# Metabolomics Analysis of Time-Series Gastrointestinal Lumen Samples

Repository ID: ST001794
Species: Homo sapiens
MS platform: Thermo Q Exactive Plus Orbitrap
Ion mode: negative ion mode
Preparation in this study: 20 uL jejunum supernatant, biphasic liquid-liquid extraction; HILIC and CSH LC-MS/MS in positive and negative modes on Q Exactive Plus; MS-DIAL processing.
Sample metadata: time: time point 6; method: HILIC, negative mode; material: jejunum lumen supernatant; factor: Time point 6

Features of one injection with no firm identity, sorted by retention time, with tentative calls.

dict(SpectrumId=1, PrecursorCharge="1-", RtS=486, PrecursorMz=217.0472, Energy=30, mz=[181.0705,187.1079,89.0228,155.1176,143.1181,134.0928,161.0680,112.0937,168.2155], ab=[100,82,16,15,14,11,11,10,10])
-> Composition C6H14ClO6-; not identified further.

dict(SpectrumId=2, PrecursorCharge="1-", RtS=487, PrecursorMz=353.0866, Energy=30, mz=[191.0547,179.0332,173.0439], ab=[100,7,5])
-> Likely Chlorogenic Acid, O=C(C=Cc1ccc(O)c(O)c1)OC1CC(O)(C(=O)O)CC(O)C1O (C16H18O9, [M-H]-). Likely class: Organooxygen compounds. Estimated probability 0.89.
Candidates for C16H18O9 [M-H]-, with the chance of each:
- Chlorogenic Acid, O=C(C=Cc1ccc(O)c(O)c1)OC1CC(O)(C(=O)O)CC(O)C1O: 89%
- none of these: 11%
Fragment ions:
- 173.0439: C7H9O5- from *C1CC(O)(C(=O)O)CC(O)C1O
- 179.0332: C9H7O4- caffeate
- 191.0547: C7H11O6- quinate

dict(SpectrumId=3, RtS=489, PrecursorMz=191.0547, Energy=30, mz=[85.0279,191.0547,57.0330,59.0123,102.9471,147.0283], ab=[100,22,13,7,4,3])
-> Likely Quinic acid, O=C(O)C1(O)CC(O)C(O)C(O)C1 (C7H12O6, [M-H]-). Estimated probability 0.80. The spectrum may be mixed.
Candidates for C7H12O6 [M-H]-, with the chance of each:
- Quinic acid, O=C(O)C1(O)CC(O)C(O)C(O)C1: 80%
- none of these: 20%
Fragment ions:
- 57.0330: C3H5O-
- 59.0123: C2H3O2- acetate or sugar cross-ring ion
- 85.0279: C4H5O2-
- 191.0547: precursor

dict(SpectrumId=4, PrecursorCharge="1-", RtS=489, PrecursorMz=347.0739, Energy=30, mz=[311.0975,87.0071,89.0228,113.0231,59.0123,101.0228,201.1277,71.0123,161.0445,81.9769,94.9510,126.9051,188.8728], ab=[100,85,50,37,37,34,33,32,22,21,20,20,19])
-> Ion formula probably C11H20ClO10-. Estimated probability 0.66.
Candidates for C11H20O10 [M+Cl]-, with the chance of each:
- Arabino-galactose, OCC1OC(O)C(O)C(OC2OCC(O)C(O)C2O)C1O: 4%
- Vicianose, OC1COC(OCC2OC(O)C(O)C(O)C2O)C(O)C1O: 4%
- beta-Gal-(1->3)-Ara, OCC1OC(OC2C(O)COC(O)C2O)C(O)C(O)C1O: 3%
- none of these: 89%
Fragment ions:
- 59.0123: C2H3O2-
- 71.0123: C3H3O2-
- 87.0071: C3H3O3-
- 89.0228: C3H5O3-
- 101.0228: C4H5O3-
- 113.0231: C5H5O3-
- 161.0445: C6H9O5-
- 311.0975: C11H19O10- (HCl lost)

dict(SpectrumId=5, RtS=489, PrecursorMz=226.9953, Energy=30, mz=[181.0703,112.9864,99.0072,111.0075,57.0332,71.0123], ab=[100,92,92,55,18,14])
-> C6H8ClO7-; most likely C6H9ClO7 as [M-H]-. No structure assigned. This scan alone may not settle the call. Estimated probability 0.75.
Candidates, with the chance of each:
- O=C1OC(C(O)CO)C2(O)OC12O as [M+Cl]-: 6%
- 5-[(1S)-1,2-dihydroxyethyl]-4-hydroperoxyoxolane-2,3-dione, O=C1OC(C(O)CO)C(OO)C1=O as [M+Cl]-: 5%
- 5-[(1S)-1,2-dihydroxyethyl]-3,3-dihydroxyoxolane-2,4-dione, O=C1OC(C(O)CO)C(=O)C1(O)O as [M+Cl]-: 5%
- O=C(O)C(O)C(O)C(Cl)C(O)C(=O)O as [M-H]- (in silico): 3%
- none of these: 81%
Fragment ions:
- 57.0332: C3H5O-
- 71.0123: C3H3O2-
- 99.0072: C4H3O3-
- 111.0075: C5H3O3-
- 112.9864: C4HO4-

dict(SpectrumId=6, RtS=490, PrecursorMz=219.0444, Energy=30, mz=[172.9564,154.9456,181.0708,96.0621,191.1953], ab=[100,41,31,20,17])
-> Ion formula probably C6H14ClO6-. What was isolated is the M+2 isotope of that ion.

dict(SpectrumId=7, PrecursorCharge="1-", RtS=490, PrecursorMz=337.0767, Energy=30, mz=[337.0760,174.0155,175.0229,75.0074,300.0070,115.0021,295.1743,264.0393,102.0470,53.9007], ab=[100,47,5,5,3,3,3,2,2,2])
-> Tentatively ascorbyl glucoside, O=C1OC(C(O)CO)C(O)=C1OC1OC(CO)C(O)C(O)C1O or a related isomer (C12H18O11, [M-H]-). Estimated probability 0.63.
Candidates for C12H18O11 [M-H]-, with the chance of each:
- ascorbyl glucoside, O=C1OC(C(O)CO)C(O)=C1OC1OC(CO)C(O)C(O)C1O: 63%
- none of these: 37%
Fragment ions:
- 75.0074: C2H3O3-
- 115.0021: C4H3O4-
- 175.0229: C6H7O6-
- 337.0760: precursor

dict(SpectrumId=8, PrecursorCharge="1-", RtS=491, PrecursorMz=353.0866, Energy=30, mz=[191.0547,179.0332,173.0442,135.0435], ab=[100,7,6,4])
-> Likely Chlorogenic Acid, O=C(C=Cc1ccc(O)c(O)c1)OC1CC(O)(C(=O)O)CC(O)C1O (C16H18O9, [M-H]-). Likely class: Organooxygen compounds. Estimated probability 0.89.
Candidates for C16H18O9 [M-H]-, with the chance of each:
- Chlorogenic Acid, O=C(C=Cc1ccc(O)c(O)c1)OC1CC(O)(C(=O)O)CC(O)C1O: 89%
- none of these: 11%
Fragment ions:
- 173.0442: C7H9O5- from *C1CC(O)(C(=O)O)CC(O)C1O
- 179.0332: C9H7O4- caffeate
- 191.0547: C7H11O6- quinate

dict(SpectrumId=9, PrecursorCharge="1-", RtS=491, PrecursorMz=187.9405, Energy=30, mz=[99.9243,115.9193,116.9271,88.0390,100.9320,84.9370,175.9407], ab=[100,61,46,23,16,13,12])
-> Likely inorganic or metal-containing ion. Estimated probability 0.80.

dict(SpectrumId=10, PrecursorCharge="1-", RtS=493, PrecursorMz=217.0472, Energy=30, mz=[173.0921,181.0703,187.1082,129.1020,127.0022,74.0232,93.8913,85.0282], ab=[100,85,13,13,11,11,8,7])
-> Ion formula probably C6H14ClO6-. Some main peaks are unassigned, so the spectrum may be mixed.

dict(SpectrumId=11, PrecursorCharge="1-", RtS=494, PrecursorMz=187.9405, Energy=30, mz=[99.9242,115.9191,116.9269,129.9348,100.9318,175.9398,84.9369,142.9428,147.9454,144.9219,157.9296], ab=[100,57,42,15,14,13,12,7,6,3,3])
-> Likely inorganic or metal-containing ion. Estimated probability 0.80.

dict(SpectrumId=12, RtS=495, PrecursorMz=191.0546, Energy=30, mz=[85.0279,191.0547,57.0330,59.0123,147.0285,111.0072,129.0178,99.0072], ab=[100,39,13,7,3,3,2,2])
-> Likely Quinic acid, O=C(O)C1(O)CC(O)C(O)C(O)C1 (C7H12O6, [M-H]-). Estimated probability 0.80. The spectrum may be mixed.
Candidates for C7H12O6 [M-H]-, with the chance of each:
- Quinic acid, O=C(O)C1(O)CC(O)C(O)C(O)C1: 80%
- none of these: 20%
Fragment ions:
- 57.0330: C3H5O-
- 59.0123: C2H3O2- acetate or sugar cross-ring ion
- 85.0279: C4H5O2-
- 191.0547: precursor

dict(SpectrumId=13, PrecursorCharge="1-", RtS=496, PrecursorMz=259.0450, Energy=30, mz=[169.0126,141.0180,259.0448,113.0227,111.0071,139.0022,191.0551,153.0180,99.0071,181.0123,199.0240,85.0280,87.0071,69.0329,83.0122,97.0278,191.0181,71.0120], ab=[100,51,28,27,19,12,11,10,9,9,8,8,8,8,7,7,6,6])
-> C10H11O8-; most likely C10H12O8 as [M-H]-. No structure assigned. Estimated probability 0.82.
Fragment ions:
- 69.0329: C4H5O-
- 71.0120: C3H3O2-
- 83.0122: C4H3O2-
- 85.0280: C4H5O2-
- 87.0071: C3H3O3-
- 97.0278: C5H5O2-
- 99.0071: C4H3O3-
- 111.0071: C5H3O3-
- 113.0227: C5H5O3-
- 141.0180: C6H5O4-
- 153.0180: C7H5O4-
- 169.0126: C7H5O5- (C3H6O3 lost)
- 181.0123: C8H5O5- (C2H6O3 lost)
- 191.0181: C6H7O7- (C4H4O lost)
- 199.0240: C8H7O6- (C2H4O2 lost)
- 259.0448: precursor

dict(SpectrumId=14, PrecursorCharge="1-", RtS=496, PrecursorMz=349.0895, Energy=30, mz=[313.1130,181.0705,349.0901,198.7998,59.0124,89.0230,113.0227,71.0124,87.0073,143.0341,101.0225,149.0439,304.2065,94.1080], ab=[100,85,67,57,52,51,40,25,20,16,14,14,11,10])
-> Ion formula probably C17H17O8-. Another ion of the same compound would help confirm this.

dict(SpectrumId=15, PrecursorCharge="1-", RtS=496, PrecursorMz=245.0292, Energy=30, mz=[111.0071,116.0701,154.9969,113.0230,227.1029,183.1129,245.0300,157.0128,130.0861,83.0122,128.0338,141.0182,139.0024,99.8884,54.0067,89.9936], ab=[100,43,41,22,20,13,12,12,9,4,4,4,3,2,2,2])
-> Ion formula probably C9H9O8-. Estimated probability 0.73.
Fragment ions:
- 83.0122: C4H3O2-
- 111.0071: C5H3O3-
- 113.0230: C5H5O3-
- 157.0128: C6H5O5- (C3H4O3 lost)
- 245.0300: precursor

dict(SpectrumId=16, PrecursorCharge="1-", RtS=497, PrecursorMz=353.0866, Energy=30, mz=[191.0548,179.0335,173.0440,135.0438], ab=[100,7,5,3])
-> Likely Chlorogenic Acid, O=C(C=Cc1ccc(O)c(O)c1)OC1CC(O)(C(=O)O)CC(O)C1O (C16H18O9, [M-H]-). Likely class: Organooxygen compounds. Estimated probability 0.89.
Candidates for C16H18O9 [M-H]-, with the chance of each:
- Chlorogenic Acid, O=C(C=Cc1ccc(O)c(O)c1)OC1CC(O)(C(=O)O)CC(O)C1O: 89%
- none of these: 11%
Fragment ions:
- 173.0440: C7H9O5- from *C1CC(O)(C(=O)O)CC(O)C1O
- 179.0335: C9H7O4- caffeate
- 191.0548: C7H11O6- quinate

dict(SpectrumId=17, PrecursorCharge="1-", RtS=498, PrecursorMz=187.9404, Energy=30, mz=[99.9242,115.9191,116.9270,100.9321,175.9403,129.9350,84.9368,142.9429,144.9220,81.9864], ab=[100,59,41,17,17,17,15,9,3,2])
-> Likely inorganic or metal-containing ion. Estimated probability 0.80.

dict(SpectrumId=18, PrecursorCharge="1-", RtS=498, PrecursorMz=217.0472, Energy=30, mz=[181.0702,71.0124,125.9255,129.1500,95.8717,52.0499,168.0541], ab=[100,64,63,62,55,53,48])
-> Tentatively Mannitol, OCC(O)C(O)C(O)C(O)CO or a related isomer (C6H14O6, [M+Cl]-). Some main peaks are unassigned, so the spectrum may be mixed.

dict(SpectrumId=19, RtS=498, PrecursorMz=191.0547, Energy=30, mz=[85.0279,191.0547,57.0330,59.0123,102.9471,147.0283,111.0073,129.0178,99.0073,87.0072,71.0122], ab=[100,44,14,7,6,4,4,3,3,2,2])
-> Likely Quinic acid, O=C(O)C1(O)CC(O)C(O)C(O)C1 (C7H12O6, [M-H]-). Estimated probability 0.81. The spectrum may be mixed.
Candidates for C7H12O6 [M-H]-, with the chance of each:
- Quinic acid, O=C(O)C1(O)CC(O)C(O)C(O)C1: 81%
- none of these: 19%
Fragment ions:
- 57.0330: C3H5O-
- 59.0123: C2H3O2- acetate or sugar cross-ring ion
- 85.0279: C4H5O2-
- 147.0283: C5H7O5- (C2H4O lost)
- 191.0547: precursor

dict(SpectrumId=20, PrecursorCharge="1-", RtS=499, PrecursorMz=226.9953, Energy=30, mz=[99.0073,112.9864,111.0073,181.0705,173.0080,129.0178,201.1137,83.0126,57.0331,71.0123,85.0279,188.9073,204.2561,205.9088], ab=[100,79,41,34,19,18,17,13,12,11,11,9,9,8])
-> C6H8ClO7-; most likely C6H9ClO7 as [M-H]-. No structure assigned. This scan alone may not settle the call. Estimated probability 0.75.
Candidates, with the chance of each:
- O=C1OC(C(O)CO)C2(O)OC12O as [M+Cl]-: 6%
- 5-[(1S)-1,2-dihydroxyethyl]-4-hydroperoxyoxolane-2,3-dione, O=C1OC(C(O)CO)C(OO)C1=O as [M+Cl]-: 5%
- 5-[(1S)-1,2-dihydroxyethyl]-3,3-dihydroxyoxolane-2,4-dione, O=C1OC(C(O)CO)C(=O)C1(O)O as [M+Cl]-: 5%
- O=C(O)C(O)C(O)C(Cl)C(O)C(=O)O as [M-H]- (in silico): 3%
- none of these: 81%
Fragment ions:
- 57.0331: C3H5O-
- 71.0123: C3H3O2-
- 83.0126: C4H3O2-
- 85.0279: C4H5O2-
- 99.0073: C4H3O3-
- 111.0073: C5H3O3-
- 112.9864: C4HO4-
- 129.0178: C5H5O4- (CH3ClO3 lost)
- 173.0080: C6H5O6- (H3ClO lost)

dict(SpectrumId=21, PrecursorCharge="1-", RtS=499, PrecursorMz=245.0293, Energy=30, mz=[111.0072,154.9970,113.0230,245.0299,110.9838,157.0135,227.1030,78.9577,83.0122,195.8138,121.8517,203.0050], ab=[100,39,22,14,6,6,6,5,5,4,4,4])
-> Ion formula probably C9H9O8-. Estimated probability 0.73.
Fragment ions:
- 83.0122: C4H3O2-
- 111.0072: C5H3O3-
- 113.0230: C5H5O3-
- 157.0135: C6H5O5- (C3H4O3 lost)
- 245.0299: precursor

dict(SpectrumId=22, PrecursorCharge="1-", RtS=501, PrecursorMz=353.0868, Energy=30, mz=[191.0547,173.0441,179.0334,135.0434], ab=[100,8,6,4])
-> Likely Chlorogenic Acid, O=C(C=Cc1ccc(O)c(O)c1)OC1CC(O)(C(=O)O)CC(O)C1O (C16H18O9, [M-H]-). Estimated probability 0.89.
Candidates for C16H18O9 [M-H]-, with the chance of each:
- Chlorogenic Acid, O=C(C=Cc1ccc(O)c(O)c1)OC1CC(O)(C(=O)O)CC(O)C1O: 89%
- none of these: 11%
Fragment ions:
- 135.0434: C8H7O2- from *C=Cc1ccc(O)c(O)c1
- 173.0441: C7H9O5- from *C1CC(O)(C(=O)O)CC(O)C1O
- 179.0334: C9H7O4- caffeate
- 191.0547: C7H11O6- quinate
